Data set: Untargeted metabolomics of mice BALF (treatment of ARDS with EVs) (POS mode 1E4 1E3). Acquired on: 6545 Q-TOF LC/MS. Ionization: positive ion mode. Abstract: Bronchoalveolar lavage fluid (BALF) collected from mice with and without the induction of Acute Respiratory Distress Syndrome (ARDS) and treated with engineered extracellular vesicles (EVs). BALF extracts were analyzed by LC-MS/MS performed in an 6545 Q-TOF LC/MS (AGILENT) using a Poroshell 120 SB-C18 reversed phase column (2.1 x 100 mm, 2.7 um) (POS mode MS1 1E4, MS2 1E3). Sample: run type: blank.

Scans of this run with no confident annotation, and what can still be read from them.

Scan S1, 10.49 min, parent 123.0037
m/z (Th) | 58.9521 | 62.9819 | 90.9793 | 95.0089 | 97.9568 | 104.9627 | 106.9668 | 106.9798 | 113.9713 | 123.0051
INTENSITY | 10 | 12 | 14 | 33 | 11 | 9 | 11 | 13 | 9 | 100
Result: Likely inorganic or metal-containing ion. This scan alone may not settle the call.

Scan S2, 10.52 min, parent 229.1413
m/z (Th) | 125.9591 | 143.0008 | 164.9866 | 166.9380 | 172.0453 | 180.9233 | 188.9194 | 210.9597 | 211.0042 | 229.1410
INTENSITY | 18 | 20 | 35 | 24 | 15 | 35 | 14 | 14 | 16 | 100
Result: Best ion formula, uncertain: C10H22NaO4+. Another ion of the same compound would help confirm this. Much of the strong signal is not assigned to this ion.

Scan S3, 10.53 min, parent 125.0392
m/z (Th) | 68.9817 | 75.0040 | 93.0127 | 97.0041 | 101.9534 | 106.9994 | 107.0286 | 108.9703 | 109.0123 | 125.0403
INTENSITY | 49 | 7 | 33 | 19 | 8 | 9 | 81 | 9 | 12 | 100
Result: Probably not a sample metabolite as such: aluminium adduct ion, AlC2H10O4+.

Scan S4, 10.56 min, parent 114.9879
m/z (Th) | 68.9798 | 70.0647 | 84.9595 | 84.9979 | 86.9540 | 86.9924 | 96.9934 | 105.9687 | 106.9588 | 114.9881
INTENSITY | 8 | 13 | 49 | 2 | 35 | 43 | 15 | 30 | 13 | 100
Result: Mass differences fit CO to 86.9924.

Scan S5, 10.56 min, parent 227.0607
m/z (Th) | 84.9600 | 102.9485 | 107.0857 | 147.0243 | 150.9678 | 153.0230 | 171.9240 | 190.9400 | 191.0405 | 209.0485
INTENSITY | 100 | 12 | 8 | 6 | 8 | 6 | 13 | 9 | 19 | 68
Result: Best ion formula, uncertain: C8H11N4O2S+. This scan alone may not settle the call. Much of the strong signal is not assigned to this ion.

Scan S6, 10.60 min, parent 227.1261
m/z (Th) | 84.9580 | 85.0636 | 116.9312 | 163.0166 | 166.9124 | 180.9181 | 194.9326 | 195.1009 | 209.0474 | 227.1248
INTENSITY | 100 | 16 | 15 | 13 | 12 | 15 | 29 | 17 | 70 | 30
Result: Mass differences fit CH4O to 195.1009.

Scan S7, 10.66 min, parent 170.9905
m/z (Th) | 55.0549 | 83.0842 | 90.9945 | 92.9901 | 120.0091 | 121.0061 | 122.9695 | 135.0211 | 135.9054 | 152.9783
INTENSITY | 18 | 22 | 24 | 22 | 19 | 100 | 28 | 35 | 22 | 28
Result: Mass differences fit H2O to 152.9783.

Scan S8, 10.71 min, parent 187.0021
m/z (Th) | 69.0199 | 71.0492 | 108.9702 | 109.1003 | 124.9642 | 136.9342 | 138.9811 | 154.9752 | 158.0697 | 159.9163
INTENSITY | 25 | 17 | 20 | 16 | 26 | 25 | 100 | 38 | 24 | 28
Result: Best ion formula, uncertain: C3H8O7P+. This scan alone may not settle the call. Much of the strong signal is not assigned to this ion.

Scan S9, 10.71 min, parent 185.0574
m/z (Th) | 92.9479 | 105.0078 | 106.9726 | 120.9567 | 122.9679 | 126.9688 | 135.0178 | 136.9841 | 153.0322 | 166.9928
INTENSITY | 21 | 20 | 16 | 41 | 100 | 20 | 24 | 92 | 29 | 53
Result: Best ion formula, uncertain: C10H10NaO2+. Another ion of the same compound would help confirm this. Much of the strong signal is not assigned to this ion.

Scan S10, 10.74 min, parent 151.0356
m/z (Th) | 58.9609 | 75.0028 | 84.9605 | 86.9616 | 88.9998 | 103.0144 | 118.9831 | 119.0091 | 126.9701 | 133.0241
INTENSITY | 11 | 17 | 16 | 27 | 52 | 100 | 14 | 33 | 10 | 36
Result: Mass differences fit H2O to 133.0241, CH4O to 119.0091.

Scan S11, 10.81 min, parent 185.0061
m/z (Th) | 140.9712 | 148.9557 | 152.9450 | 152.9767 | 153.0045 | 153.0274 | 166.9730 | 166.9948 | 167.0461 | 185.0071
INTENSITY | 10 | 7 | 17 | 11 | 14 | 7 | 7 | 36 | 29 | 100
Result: Likely inorganic or metal-containing ion. This scan alone may not settle the call.

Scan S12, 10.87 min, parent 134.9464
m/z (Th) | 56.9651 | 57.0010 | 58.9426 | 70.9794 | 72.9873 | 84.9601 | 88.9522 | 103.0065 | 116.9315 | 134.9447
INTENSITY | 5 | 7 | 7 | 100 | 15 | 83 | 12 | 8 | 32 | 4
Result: Likely inorganic or metal-containing ion.

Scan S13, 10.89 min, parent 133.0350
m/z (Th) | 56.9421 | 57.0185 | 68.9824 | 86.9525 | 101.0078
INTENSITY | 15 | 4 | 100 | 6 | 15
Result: Probably not a sample metabolite as such: magnesium adduct ion, MgC3H9O4+.

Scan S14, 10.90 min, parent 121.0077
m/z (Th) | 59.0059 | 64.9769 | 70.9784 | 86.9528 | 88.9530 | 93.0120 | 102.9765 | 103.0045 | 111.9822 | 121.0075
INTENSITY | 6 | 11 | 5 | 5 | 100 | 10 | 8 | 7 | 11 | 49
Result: Likely inorganic or metal-containing ion. This scan alone may not settle the call.

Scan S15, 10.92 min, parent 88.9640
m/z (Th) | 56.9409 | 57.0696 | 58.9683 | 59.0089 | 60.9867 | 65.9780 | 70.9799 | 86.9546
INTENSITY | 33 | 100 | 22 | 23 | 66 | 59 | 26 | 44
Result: Likely inorganic or metal-containing ion.

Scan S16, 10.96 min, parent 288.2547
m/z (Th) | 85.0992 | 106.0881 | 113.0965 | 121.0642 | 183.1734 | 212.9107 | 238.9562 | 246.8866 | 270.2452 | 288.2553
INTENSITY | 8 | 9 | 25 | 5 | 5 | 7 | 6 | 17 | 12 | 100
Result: Best ion formula, uncertain: C16H34NO3+.

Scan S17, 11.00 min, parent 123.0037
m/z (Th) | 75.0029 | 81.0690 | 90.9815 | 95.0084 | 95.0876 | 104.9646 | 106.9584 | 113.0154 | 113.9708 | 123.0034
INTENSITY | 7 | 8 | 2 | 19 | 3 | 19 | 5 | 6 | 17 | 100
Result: Likely inorganic or metal-containing ion. This scan alone may not settle the call.

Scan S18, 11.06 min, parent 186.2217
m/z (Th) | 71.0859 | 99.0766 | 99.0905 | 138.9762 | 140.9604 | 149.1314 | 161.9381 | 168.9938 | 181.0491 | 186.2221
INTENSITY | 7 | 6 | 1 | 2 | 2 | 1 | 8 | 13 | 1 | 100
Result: Composition C12H28N+; not identified further. This scan alone may not settle the call.

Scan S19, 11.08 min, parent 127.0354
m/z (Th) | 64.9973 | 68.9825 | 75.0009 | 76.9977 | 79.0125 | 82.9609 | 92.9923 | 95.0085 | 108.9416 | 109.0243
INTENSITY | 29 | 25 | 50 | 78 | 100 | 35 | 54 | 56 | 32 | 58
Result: Probably not a sample metabolite as such: magnesium adduct ion, MgC3H7N2O2+.

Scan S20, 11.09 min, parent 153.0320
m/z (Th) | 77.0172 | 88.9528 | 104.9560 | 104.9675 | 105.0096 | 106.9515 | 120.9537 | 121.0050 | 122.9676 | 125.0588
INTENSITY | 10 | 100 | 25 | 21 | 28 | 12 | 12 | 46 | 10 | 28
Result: Best ion formula, uncertain: C4H10O4P+. Much of the strong signal is not assigned to this ion.

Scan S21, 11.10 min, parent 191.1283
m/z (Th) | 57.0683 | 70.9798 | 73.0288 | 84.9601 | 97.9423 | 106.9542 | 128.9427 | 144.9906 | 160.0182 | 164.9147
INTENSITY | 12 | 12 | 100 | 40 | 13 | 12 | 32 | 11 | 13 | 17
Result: Ion C9H19O4+, likely [M+H]+ of C9H18O4; structure open. Much of the strong signal is not assigned to this ion.

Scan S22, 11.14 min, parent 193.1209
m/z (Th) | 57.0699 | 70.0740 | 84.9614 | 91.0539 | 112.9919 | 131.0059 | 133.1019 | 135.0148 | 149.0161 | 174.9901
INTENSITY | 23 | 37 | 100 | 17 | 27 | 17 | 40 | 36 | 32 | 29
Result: Unassigned.

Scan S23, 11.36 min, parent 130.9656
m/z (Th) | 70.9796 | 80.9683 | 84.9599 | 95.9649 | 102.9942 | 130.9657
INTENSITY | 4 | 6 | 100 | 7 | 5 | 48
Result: Likely inorganic or metal-containing ion. This scan alone may not settle the call.

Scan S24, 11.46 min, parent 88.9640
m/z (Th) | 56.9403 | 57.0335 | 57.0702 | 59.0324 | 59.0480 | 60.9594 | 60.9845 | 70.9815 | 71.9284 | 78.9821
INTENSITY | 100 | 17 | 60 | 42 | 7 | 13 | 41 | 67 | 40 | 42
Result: Likely inorganic or metal-containing ion. This scan alone may not settle the call.

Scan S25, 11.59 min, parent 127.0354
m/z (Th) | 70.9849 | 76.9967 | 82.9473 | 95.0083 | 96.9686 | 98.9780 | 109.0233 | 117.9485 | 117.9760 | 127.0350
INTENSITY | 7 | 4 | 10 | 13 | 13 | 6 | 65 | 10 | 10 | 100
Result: Mass differences fit H2O to 109.0233, CH4O to 95.0083.

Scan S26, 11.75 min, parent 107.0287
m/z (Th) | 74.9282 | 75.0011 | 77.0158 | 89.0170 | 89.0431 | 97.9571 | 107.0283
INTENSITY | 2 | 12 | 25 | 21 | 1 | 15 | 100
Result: Mass differences fit H2O to 89.0170, CH4O to 75.0011.

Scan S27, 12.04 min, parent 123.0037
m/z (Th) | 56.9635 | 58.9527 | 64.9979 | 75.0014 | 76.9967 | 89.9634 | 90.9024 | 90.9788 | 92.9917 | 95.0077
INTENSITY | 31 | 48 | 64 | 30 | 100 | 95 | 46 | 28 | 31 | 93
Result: Likely inorganic or metal-containing ion. This scan alone may not settle the call.

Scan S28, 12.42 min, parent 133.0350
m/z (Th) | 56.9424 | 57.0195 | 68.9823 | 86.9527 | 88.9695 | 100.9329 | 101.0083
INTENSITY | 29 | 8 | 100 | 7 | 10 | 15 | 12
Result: Probably not a sample metabolite as such: magnesium adduct ion, MgC3H9O4+.

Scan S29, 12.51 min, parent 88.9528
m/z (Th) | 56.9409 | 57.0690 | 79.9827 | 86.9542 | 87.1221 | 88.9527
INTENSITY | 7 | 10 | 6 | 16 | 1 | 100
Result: Likely inorganic or metal-containing ion.

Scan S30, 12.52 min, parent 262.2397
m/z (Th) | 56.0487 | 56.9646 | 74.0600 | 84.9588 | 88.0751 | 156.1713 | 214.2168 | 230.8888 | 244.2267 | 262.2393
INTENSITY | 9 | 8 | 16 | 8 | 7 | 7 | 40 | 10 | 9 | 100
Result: Best ion formula, uncertain: C14H32NO3+.
Fragment ions: 262.2393 = precursor; 244.2267 = C14H30NO2+ (loss of H2O); 214.2168 = C13H28NO+ (loss of CH4O2); 88.0751 = C4H10NO+; 74.0600 = C3H8NO+; 56.0487 = C3H6N+

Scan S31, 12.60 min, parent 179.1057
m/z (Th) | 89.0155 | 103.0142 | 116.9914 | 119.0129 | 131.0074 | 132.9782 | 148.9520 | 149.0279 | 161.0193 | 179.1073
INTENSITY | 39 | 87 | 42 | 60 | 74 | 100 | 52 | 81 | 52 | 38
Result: Composition C9H16NaO2+; not identified further. Another ion of the same compound would help confirm this. Much of the strong signal is not assigned to this ion.

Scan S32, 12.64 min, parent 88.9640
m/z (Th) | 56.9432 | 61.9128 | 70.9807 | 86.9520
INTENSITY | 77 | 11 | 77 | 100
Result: Likely inorganic or metal-containing ion. This scan alone may not settle the call.

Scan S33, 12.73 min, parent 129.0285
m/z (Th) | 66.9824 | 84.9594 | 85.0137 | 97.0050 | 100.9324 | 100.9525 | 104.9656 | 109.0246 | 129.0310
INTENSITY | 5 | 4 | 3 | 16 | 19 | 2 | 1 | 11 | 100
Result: Likely inorganic or metal-containing ion. This scan alone may not settle the call.

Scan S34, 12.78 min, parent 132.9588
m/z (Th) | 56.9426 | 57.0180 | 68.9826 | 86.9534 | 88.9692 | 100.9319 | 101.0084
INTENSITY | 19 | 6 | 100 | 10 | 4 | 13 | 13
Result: Likely inorganic or metal-containing ion.
